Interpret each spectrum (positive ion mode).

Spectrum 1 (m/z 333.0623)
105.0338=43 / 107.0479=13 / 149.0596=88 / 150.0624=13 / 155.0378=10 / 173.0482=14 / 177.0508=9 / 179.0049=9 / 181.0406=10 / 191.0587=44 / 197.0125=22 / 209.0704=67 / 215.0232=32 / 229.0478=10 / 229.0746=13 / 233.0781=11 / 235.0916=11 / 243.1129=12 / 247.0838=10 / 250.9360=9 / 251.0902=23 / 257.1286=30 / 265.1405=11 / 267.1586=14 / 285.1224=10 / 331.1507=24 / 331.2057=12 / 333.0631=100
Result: [M+Na]+ of C12H14N4O4S, probably Sulfadimethoxine, COc1cc(NS(=O)(=O)c2ccc(N)cc2)nc(OC)n1. Class: Benzene and substituted derivatives. This ion alone may not settle the call. Estimated probability 0.74. It comes off at 232 s.

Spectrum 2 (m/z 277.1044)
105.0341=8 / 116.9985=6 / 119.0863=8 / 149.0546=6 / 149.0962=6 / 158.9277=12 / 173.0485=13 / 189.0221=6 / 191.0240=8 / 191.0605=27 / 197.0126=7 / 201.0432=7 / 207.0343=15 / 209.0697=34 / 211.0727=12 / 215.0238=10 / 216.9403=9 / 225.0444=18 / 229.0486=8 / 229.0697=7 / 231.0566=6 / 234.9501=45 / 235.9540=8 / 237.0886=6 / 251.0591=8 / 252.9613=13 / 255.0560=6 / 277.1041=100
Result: Reads as inorganic or metal-containing ion. A better scan would help confirm this. Estimated probability 0.75. It comes off at 233 s.

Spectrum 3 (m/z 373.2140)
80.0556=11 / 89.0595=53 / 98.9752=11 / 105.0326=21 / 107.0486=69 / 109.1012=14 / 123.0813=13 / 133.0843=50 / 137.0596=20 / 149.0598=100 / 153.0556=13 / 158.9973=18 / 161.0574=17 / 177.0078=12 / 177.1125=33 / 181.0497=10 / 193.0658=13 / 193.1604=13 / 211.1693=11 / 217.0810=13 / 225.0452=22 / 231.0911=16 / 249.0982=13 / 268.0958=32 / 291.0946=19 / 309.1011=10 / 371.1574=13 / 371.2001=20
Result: Fragments with one fitting formula: 89.0595 C4H9O2+. No confident formula. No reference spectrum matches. It comes off at 215 s.

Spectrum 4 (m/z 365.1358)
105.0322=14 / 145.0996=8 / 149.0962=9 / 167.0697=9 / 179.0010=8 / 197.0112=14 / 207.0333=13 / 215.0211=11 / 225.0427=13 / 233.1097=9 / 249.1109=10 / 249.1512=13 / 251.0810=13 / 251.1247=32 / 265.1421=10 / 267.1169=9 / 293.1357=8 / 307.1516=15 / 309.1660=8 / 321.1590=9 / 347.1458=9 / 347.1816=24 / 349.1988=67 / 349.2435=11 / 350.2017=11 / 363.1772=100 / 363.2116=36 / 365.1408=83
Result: Best ion formula, uncertain: C20H22NaO5+. This ion alone may not settle the call. It comes off at 235 s.

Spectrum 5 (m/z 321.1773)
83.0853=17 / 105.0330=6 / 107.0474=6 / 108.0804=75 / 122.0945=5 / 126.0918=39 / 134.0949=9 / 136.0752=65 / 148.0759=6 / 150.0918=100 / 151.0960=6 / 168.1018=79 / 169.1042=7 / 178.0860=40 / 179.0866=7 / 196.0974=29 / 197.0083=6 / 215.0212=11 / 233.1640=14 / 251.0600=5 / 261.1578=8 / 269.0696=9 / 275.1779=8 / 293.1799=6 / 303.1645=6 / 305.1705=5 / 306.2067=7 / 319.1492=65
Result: Ion C17H25N2O4+, likely [M+H]+ of C17H24N2O4; structure open. A better scan would help confirm this. Estimated probability 0.75. It comes off at 235 s.

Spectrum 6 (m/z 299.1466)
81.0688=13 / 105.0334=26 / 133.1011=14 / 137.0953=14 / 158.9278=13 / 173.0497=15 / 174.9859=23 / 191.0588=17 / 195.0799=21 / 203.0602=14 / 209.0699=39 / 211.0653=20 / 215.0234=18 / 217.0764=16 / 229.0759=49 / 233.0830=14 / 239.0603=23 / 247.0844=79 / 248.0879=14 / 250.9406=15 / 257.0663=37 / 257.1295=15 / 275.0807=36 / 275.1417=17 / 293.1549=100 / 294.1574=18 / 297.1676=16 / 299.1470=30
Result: Precursor loses C6H10O5 to 137.0953. No confident formula. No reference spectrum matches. It comes off at 229 s.

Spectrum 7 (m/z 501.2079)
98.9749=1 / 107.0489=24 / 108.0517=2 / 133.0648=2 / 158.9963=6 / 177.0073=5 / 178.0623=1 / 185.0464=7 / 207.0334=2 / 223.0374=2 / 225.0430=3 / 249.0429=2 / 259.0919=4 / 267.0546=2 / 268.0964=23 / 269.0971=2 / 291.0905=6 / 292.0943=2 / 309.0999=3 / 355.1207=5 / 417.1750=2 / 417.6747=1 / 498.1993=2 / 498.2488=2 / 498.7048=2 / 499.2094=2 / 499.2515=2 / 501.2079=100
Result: Tentatively OCC1OC(OC(CCc2ccc(O)cc2)CC(O)CCc2ccc(O)cc2)C(O)C(O)C1O or a related isomer (C25H34O9, [M+Na]+). Estimated probability 0.51. It comes off at 216 s.
Ranked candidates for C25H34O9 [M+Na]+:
  OCC1OC(OC(CCc2ccc(O)cc2)CC(O)CCc2ccc(O)cc2)C(O)C(O)C1O, p=0.51
  other, p=0.49

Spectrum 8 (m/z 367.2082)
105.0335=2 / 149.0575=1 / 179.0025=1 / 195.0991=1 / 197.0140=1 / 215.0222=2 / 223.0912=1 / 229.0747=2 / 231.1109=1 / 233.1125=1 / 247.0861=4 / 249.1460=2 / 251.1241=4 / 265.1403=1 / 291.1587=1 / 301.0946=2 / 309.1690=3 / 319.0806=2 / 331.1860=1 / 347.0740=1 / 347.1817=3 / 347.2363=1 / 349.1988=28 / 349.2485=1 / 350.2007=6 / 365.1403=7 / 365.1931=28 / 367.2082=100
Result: Precursor loses H2O to 349.1988. Best ion formula, uncertain: C18H32NaO6+. A better scan would help confirm this. It comes off at 225 s.

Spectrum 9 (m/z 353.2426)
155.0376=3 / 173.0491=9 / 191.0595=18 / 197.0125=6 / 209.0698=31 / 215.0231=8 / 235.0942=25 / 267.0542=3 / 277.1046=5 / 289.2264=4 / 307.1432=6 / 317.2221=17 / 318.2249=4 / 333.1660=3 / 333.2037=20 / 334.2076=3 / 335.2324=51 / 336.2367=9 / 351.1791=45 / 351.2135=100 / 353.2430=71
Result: Precursor loses H2O to 335.2324, 2 H2O to 317.2221. Ion C19H33N2O4+, likely [M+H]+ of C19H32N2O4; structure open. It comes off at 230 s.

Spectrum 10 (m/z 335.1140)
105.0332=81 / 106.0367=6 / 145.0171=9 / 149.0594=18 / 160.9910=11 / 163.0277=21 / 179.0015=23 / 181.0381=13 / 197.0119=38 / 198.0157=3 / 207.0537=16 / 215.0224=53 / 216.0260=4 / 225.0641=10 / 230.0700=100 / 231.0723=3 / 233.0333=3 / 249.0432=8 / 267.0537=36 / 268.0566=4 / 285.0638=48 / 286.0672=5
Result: Reads as metal adduct ion. Estimated probability 0.66. It comes off at 222 s.

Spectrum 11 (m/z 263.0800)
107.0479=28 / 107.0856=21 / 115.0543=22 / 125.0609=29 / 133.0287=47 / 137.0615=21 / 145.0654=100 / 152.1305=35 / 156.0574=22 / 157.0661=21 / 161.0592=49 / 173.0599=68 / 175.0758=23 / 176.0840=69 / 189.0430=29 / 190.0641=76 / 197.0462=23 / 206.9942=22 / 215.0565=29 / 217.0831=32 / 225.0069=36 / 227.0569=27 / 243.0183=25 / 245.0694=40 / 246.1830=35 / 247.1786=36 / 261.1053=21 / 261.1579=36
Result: Precursor loses H2O to 245.0694, 2 H2O to 227.0569. Ranked ion formulas (unconfirmed): C9H16N2O5P+, score 0.17. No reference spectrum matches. It comes off at 214 s.

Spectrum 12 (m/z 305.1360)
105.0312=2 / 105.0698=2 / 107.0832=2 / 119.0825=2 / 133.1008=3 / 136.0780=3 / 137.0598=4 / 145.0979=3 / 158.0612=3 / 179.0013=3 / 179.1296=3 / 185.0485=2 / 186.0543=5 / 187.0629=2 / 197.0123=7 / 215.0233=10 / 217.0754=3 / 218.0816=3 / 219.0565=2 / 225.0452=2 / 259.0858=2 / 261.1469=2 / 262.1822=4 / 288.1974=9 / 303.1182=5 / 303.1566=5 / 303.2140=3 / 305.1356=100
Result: Precursor loses CO2 to 261.1469. Best ion formula, uncertain: C15H22NaO5+. It comes off at 236 s.

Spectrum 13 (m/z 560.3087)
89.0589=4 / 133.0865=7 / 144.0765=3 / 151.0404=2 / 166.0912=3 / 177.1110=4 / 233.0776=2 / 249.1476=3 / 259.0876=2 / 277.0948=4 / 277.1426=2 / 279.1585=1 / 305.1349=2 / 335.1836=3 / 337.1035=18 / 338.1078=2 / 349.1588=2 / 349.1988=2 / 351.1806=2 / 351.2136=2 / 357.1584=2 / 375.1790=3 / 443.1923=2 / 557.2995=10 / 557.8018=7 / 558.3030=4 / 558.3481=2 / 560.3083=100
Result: Best ion formula, uncertain: C27H46NO11+. A better scan would help confirm this. Estimated probability 0.67. It comes off at 239 s.

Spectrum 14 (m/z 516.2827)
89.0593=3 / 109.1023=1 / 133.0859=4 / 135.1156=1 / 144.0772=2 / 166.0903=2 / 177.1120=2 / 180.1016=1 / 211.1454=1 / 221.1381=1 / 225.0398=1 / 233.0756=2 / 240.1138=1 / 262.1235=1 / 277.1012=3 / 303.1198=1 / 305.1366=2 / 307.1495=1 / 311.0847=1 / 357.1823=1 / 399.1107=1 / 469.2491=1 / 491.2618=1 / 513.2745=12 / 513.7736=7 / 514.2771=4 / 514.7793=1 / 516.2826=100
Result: Fragments with one fitting formula: 109.1023 C8H13+, 89.0593 C4H9O2+. No confident formula. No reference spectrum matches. It comes off at 233 s.

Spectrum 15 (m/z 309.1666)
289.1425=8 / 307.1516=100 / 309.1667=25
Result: Ion C15H26NaO5+, likely [M+Na]+ of C15H26O5; structure open. It comes off at 214 s.

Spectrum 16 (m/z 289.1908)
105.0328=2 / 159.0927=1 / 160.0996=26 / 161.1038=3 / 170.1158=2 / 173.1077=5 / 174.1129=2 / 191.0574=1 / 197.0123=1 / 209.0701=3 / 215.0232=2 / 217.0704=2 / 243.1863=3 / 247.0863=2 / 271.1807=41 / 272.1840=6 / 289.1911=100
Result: Precursor loses H2O to 271.1807. Ranked ion formulas (unconfirmed): C17H25N2O2+, score 0.89. Top candidate: [M+H]+ of C17H24N2O2. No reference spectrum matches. It comes off at 228 s.

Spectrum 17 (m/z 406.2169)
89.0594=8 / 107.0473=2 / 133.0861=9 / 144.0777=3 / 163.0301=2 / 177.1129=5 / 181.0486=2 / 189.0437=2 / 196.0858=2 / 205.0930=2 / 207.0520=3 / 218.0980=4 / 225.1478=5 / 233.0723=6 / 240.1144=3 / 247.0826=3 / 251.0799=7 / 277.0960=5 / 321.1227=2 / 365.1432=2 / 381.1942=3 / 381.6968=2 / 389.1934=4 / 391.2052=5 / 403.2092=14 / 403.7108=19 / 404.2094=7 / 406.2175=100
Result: Precursor loses NH3 to 389.1934. Fragments with one fitting formula: 89.0594 C4H9O2+. No confident formula. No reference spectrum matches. It comes off at 219 s.

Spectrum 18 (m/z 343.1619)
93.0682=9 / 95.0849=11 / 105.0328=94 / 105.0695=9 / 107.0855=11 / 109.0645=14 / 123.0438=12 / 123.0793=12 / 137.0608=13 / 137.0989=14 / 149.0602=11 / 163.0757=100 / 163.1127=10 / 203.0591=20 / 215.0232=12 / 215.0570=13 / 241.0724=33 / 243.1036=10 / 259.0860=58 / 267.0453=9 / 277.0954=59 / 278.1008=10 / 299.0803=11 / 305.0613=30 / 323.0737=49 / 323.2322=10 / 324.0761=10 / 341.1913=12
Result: Best ion formula, uncertain: C19H23N2O4+. A better scan would help confirm this. Estimated probability 0.72. It comes off at 237 s.

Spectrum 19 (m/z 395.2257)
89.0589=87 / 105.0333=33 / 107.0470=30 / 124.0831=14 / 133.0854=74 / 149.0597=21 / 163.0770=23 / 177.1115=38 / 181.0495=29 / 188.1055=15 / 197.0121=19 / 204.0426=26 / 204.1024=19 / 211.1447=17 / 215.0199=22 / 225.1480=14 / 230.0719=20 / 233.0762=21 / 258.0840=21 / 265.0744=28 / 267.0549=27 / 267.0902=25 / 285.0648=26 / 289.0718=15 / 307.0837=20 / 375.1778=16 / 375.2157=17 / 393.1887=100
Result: Fragments with one fitting formula: 89.0589 C4H9O2+. No confident formula. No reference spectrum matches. It comes off at 219 s.

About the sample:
Source: Homo sapiens
Instrument: impact
Study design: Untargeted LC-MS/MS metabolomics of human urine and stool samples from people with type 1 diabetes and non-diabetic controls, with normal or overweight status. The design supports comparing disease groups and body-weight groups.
Material: Urine
Method: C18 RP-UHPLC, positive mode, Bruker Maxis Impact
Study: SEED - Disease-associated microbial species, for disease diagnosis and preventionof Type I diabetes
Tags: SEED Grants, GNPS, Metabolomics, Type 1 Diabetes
